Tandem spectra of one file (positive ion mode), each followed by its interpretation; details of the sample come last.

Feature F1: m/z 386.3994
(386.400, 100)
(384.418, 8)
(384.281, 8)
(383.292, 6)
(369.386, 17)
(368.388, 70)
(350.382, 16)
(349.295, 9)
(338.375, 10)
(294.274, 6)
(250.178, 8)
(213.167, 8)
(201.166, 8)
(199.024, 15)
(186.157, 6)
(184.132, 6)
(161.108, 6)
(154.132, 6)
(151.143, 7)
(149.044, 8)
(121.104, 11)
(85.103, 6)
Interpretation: Tentative composition C24H52NO2+. Retention 7.4 min.

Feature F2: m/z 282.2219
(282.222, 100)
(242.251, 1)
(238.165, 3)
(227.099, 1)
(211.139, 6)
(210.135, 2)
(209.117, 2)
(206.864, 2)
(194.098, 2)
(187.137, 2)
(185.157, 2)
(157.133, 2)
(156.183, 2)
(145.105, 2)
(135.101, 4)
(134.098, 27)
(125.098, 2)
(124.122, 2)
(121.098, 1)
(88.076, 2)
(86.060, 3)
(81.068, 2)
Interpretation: Tentative composition C20H28N+. Retention 7.5 min.
Ranked candidates for C20H27N [M+H]+: DBDPA, CC(C)(C)c1ccc(Nc2ccc(C(C)(C)C)cc2)cc1, p=38%; none of these, p=62%

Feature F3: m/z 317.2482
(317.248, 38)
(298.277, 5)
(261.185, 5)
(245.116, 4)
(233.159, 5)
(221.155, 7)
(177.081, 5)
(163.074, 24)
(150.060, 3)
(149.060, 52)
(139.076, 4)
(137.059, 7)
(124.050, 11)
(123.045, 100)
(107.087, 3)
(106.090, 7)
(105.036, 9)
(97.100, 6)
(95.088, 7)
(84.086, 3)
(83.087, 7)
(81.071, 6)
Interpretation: Tentative composition C21H33O2+. The call may need more than this one scan. Retention 6.9 min.

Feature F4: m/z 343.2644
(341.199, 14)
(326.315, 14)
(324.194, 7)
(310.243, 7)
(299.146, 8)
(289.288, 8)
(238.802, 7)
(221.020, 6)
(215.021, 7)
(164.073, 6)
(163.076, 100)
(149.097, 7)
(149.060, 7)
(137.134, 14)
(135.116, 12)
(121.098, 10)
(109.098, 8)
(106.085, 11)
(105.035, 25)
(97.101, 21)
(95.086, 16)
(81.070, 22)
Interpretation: Peaks explained: 163.076 C10H11O2+, 105.035 C7H5O+, 97.101 C7H13+, 81.070 C6H9+. Tentative composition C23H35O2+. Retention 7.1 min.
Ranked candidates for C23H34O2 [M+H]+: 4-[4-(4-butylcyclohexyl)cyclohexyl]benzoic acid, CCCCC1CCC(C2CCC(c3ccc(C(=O)O)cc3)CC2)CC1, p=14%; none of these, p=86%

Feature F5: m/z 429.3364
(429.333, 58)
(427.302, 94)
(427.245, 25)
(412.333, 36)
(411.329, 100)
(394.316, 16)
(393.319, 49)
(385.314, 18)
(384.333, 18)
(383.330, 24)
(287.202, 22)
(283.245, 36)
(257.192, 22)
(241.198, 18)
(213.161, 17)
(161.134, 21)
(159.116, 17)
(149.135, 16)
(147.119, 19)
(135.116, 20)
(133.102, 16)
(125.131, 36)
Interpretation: By mass alone: 161.134 C12H17+, 133.102 C10H13+. Retention 7.4 min.

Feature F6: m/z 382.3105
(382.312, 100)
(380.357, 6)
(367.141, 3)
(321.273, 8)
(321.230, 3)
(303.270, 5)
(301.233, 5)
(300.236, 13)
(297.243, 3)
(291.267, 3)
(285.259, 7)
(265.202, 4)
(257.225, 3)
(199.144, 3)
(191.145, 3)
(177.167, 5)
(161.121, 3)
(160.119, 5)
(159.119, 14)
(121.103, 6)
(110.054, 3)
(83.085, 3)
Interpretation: By mass alone: 121.103 C9H13+, 83.085 C6H11+. Retention 7.4 min.

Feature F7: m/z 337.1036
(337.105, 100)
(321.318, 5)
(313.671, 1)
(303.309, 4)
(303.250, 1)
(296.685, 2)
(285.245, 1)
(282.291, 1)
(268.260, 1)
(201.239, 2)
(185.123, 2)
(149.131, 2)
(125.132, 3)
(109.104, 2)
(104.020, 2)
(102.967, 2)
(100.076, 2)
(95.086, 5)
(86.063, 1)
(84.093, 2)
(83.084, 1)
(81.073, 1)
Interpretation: By mass alone: 125.132 C9H17+, 95.086 C7H11+. Retention 7.5 min.

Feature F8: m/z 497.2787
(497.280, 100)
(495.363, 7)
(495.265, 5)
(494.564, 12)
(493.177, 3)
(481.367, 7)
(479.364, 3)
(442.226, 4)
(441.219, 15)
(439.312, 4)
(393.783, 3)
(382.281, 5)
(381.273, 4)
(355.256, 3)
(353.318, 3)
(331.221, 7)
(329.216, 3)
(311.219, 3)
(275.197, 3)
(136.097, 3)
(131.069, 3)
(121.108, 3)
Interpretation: Losses from the precursor: C4H8 to 441.219. Ion formula C28H43NaO4P+; adduct and structure open. This ion alone may not settle the call. Retention 7.5 min.

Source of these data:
Instrument: maXis
Sample: run type: blank
Study: Danone fermentation study
